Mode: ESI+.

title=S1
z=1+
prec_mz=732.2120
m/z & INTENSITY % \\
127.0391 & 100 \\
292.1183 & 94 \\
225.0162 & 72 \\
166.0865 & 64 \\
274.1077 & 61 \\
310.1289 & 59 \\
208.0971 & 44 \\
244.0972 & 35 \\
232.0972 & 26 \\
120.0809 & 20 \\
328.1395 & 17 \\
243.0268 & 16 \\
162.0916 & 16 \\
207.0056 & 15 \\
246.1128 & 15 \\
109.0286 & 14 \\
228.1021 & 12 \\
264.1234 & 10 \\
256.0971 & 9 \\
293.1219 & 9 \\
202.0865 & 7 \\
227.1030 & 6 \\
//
Low-mass fragments fit 166.0865 C9H12NO2+, 127.0391 C6H7O3+, 109.0286 C6H5O2+. Formula candidates: C32H39NNaO17+, score 0.09. Retention time: 36 s.

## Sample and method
Organism: Bacillus sp. BK100
Instrument: Q Exactive
Strain: Bacillus sp. BK100
Extract: methanol-water (1:1)
Medium: R2A
Material: culture supernatant
Method: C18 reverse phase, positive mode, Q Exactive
Dataset: Populus trees 153 microbial isolates
Keywords: Populus tree, Plant-microbiome
